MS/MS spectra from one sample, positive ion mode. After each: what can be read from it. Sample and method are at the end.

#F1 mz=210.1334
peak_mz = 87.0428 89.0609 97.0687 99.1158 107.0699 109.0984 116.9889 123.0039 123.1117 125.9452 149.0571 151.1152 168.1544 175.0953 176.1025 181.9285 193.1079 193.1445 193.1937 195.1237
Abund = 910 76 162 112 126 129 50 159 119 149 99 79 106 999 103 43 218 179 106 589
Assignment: Best ion formula, uncertain: C8H20NO5+. A better scan would help confirm this. Observed at 2.5 min.

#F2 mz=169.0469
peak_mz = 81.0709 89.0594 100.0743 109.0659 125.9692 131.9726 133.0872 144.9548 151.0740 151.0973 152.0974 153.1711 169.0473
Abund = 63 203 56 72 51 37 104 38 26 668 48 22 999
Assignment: Best ion formula, uncertain: C6H10NaO4+. Observed at 2.5 min.

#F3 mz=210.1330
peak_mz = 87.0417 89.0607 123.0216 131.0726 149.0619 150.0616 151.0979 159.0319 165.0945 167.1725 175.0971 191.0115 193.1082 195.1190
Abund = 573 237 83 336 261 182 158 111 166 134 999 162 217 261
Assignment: Best ion formula, uncertain: C8H20NO5+. A better scan would help confirm this. Observed at 2.5 min.

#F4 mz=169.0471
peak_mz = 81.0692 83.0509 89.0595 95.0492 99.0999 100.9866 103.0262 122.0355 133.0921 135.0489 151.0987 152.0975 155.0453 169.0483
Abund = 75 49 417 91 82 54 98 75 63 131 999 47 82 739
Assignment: Best ion formula, uncertain: C6H10NaO4+. Observed at 2.5 min.

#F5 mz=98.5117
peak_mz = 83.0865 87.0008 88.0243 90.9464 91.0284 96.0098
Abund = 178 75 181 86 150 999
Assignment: Unassigned. Observed at 2.5 min.

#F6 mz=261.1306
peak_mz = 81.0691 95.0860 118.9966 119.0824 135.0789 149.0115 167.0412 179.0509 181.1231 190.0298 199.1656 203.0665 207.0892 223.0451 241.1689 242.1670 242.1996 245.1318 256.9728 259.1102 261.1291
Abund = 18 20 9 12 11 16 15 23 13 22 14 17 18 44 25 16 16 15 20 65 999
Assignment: Small ions: 95.0860 C7H11+, 81.0691 C6H9+. Observed at 2.6 min.

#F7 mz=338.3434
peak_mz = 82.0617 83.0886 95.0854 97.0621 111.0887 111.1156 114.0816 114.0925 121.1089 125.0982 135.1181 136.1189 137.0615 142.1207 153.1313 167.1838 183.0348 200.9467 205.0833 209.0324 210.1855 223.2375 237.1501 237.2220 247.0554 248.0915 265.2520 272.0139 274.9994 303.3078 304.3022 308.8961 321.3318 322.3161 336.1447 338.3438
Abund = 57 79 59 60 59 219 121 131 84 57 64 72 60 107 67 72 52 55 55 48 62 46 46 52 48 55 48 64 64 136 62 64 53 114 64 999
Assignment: Best ion formula, uncertain: C22H44NO+. A better scan would help confirm this. Observed at 2.7 min.

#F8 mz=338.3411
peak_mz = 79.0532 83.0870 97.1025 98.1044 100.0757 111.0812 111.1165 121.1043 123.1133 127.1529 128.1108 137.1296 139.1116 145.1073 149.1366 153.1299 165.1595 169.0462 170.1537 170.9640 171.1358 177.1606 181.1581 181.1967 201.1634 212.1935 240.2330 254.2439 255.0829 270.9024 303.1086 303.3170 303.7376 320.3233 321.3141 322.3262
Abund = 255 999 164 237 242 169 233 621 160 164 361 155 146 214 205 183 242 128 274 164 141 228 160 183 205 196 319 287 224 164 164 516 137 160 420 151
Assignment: Losses from the precursor: NH3 to 321.3141. Small ions: 111.1165 C8H15+, 111.0812 C7H11O+. Observed at 2.7 min.

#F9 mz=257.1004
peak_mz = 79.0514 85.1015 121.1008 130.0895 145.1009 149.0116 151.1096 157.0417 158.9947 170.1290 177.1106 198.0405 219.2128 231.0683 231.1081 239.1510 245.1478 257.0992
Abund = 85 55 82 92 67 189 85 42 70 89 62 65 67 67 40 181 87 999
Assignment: Small ions: 145.1009 C11H13+, 121.1008 C9H13+, 85.1015 C6H13+. Observed at 2.7 min.

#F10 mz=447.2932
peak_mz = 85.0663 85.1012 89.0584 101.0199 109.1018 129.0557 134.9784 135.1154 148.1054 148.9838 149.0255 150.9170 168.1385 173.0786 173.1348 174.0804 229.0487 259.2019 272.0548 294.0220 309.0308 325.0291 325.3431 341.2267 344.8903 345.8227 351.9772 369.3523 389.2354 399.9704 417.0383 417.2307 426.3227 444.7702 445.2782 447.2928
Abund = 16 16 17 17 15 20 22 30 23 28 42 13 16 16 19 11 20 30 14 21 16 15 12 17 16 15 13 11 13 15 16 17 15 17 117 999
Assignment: Best ion formula, uncertain: C21H44NaO8+. Another ion of the same compound would help confirm this. Observed at 2.8 min.

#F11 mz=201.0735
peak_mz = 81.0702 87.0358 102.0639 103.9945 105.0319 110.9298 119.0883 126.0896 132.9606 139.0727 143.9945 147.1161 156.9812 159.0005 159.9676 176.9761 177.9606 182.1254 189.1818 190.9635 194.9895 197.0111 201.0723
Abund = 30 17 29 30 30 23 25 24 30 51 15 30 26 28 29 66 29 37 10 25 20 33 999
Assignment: No confident match or formula. Observed at 2.8 min.

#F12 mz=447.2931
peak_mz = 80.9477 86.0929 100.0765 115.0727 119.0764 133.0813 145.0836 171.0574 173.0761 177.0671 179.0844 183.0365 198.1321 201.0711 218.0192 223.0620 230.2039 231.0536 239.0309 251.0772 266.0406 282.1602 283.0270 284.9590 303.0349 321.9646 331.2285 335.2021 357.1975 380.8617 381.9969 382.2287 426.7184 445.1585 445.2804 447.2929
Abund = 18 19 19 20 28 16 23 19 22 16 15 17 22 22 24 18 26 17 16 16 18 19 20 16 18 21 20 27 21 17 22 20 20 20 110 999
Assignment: Best ion formula, uncertain: C21H44NaO8+. Another ion of the same compound would help confirm this. Observed at 2.8 min.

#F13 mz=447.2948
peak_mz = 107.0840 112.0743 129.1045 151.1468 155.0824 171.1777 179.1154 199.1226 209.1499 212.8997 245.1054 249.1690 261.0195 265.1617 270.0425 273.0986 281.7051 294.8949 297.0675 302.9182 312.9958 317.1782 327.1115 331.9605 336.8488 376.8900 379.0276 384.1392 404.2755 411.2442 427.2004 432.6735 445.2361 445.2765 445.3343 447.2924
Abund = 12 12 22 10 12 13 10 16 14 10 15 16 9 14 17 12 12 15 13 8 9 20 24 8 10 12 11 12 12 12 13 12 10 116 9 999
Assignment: Best ion formula, uncertain: C21H44NaO8+. Another ion of the same compound would help confirm this. Observed at 2.8 min.

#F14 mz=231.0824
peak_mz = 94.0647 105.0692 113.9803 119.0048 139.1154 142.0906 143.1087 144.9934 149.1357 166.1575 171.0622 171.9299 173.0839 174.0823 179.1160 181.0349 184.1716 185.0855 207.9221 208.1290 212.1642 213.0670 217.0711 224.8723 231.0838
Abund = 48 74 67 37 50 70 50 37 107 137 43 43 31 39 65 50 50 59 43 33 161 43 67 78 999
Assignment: Losses from the precursor: C2H4O2 to 171.0622. Small ions: 105.0692 C8H9+. Observed at 2.8 min.

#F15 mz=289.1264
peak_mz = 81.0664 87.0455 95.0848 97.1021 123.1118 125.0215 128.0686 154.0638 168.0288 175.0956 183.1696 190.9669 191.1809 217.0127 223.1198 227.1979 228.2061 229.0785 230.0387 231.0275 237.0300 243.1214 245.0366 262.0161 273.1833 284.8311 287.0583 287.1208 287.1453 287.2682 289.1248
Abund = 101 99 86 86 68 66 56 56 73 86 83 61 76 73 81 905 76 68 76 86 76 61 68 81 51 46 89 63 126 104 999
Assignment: Small ions: 97.1021 C7H13+, 95.0848 C7H11+. Observed at 2.9 min.

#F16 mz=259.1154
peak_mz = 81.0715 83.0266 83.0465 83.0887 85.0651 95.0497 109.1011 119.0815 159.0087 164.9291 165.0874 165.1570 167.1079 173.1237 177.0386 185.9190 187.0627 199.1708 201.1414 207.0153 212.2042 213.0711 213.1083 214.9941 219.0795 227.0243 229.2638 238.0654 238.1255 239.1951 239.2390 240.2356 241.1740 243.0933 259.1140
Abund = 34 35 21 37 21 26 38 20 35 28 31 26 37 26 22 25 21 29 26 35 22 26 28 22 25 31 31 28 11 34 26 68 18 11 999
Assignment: Small ions: 109.1011 C8H13+, 95.0497 C6H7O+, 85.0651 C5H9O+. Observed at 2.9 min.

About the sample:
MS platform: maXis
Run type: blank
Method: RP C18 LC-MS/MS positive, maXis qTOF
Title: AMG 500 antibiotics 09222016
Repository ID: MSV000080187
